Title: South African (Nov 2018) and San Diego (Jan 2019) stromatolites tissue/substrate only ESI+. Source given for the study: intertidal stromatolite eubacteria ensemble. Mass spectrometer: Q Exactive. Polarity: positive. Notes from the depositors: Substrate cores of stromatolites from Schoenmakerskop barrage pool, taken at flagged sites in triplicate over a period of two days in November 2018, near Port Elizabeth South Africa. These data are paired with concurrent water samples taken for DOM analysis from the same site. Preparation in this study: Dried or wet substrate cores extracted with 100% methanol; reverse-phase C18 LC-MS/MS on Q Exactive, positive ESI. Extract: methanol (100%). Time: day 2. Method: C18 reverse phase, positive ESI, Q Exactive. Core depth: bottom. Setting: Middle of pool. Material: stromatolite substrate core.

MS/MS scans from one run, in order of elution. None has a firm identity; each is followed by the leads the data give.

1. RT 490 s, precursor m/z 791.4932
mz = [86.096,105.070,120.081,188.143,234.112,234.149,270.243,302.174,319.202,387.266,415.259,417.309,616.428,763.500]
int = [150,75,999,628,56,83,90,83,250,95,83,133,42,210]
ann = ["C5H12N+","C8H9+","C8H10N+","C13H18N+","C13H16NO3+","C14H20NO2+","C16H32NO2+","C18H24NO3+","C18H27N2O3+","C23H35N2O3+","C24H35N2O4+","C25H41N2O3+","C42H54N3O+ loss of C3H13NO7","C44H67N4O7+ loss of CO"]
ID: Best ion formula, uncertain: C45H67N4O8+.

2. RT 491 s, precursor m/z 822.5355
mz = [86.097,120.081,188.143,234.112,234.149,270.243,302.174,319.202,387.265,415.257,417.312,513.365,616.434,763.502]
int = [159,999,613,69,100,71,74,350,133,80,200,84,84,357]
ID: Low-mass fragments fit 120.081 C8H10N+, 86.097 C5H12N+. Commonly read as 120.081 (phenylalanine immonium), 86.097 (leucine or isoleucine immonium), though other structures fit.

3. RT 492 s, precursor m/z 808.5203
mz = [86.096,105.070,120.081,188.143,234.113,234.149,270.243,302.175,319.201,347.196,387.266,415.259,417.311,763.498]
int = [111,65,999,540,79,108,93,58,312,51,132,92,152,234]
ann = ["C5H12N+","C8H9+","C8H10N+","C13H18N+","C13H16NO3+","C14H20NO2+","C16H32NO2+","C18H24NO3+","C18H27N2O3+","C19H27N2O4+","","C24H35N2O4+","C25H41N2O3+","C44H67N4O7+ loss of CH3NO"]
ID: Best ion formula, uncertain: C45H70N5O8+. This scan alone may not settle the call.

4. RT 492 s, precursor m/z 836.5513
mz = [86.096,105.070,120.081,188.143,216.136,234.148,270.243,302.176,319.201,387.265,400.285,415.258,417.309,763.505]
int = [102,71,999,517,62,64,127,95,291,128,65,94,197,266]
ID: Low-mass fragments fit 120.081 C8H10N+, 105.070 C8H9+, 86.096 C5H12N+. Commonly read as 120.081 (phenylalanine immonium), though other structures fit.

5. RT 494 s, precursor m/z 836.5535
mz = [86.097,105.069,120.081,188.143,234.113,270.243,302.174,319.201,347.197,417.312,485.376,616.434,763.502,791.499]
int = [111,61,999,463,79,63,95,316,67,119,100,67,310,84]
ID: Low-mass fragments fit 120.081 C8H10N+, 105.069 C8H9+, 86.097 C5H12N+. Commonly read as 120.081 (phenylalanine immonium), though other structures fit.

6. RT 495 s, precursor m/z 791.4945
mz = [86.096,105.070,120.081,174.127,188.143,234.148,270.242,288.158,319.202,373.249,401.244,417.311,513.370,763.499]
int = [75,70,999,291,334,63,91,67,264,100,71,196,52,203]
ann = ["C5H12N+","C8H9+","C8H10N+","C12H16N+","C13H18N+","C14H20NO2+","C16H32NO2+","C17H22NO3+","C18H27N2O3+","C22H33N2O3+","C23H33N2O4+","C25H41N2O3+","","C44H67N4O7+ loss of CO"]
ID: Best ion formula, uncertain: C45H67N4O8+.

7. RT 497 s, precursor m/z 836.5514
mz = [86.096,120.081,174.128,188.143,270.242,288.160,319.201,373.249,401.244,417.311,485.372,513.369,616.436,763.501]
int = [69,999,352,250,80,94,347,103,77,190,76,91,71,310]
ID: Low-mass fragments fit 174.128 C12H16N+, 120.081 C8H10N+, 86.096 C5H12N+. Commonly read as 120.081 (phenylalanine immonium), though other structures fit.

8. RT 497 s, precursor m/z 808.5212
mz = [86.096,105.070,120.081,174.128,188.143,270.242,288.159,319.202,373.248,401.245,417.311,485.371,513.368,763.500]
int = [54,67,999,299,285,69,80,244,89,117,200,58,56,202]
ann = ["C5H12N+","C8H9+","C8H10N+","C12H16N+","C13H18N+","C16H32NO2+","C17H22NO3+","C18H27N2O3+","C22H33N2O3+","C23H33N2O4+","C25H41N2O3+","","C31H49N2O4+","C44H67N4O7+ loss of CH3NO"]
ID: Best ion formula, uncertain: C45H70N5O8+. This scan alone may not settle the call.

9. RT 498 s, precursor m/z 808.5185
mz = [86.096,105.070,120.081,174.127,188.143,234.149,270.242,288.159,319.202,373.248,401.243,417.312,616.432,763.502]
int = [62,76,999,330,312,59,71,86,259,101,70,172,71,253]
ann = ["C5H12N+","C8H9+","C8H10N+","C12H16N+","C13H18N+","C14H20NO2+","C16H32NO2+","C17H22NO3+","C18H27N2O3+","C22H33N2O3+","C23H33N2O4+","C25H41N2O3+","","C44H67N4O7+ loss of CH3NO"]
ID: Best ion formula, uncertain: C45H70N5O8+. This scan alone may not settle the call.

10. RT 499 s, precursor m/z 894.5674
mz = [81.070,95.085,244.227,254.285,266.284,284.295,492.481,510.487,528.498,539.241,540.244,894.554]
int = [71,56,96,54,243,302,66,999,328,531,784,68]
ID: Low-mass fragments fit 95.085 C7H11+, 81.070 C6H9+.

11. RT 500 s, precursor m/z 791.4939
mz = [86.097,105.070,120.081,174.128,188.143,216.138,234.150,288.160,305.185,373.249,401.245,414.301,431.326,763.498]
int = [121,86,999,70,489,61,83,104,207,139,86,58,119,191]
ann = ["C5H12N+","C8H9+","C8H10N+","C12H16N+","C13H18N+","C14H18NO+","C14H20NO2+","C17H22NO3+","C17H25N2O3+","C22H33N2O3+","C23H33N2O4+","C26H40NO3+","C26H43N2O3+","C44H67N4O7+ loss of CO"]
ID: Best ion formula, uncertain: C45H67N4O8+.

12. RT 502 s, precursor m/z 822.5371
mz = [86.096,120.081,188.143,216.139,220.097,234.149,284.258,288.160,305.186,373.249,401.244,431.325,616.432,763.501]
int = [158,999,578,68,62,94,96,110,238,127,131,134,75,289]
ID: Low-mass fragments fit 120.081 C8H10N+, 86.096 C5H12N+. Commonly read as 120.081 (phenylalanine immonium), though other structures fit.

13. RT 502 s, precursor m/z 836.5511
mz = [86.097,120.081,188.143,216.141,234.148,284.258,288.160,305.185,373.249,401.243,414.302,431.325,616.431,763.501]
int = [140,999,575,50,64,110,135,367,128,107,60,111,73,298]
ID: Low-mass fragments fit 120.081 C8H10N+, 86.097 C5H12N+. Commonly read as 120.081 (phenylalanine immonium), though other structures fit.

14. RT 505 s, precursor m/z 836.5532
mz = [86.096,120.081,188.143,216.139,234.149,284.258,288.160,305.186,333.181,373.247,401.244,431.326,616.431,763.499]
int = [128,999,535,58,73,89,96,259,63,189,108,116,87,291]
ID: Low-mass fragments fit 120.081 C8H10N+, 86.096 C5H12N+. Commonly read as 120.081 (phenylalanine immonium), though other structures fit.

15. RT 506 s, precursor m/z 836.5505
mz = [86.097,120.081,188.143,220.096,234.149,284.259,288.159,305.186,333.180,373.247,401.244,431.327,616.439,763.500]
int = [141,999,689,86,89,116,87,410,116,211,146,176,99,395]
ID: Low-mass fragments fit 120.081 C8H10N+, 86.097 C5H12N+. Commonly read as 120.081 (phenylalanine immonium), though other structures fit.
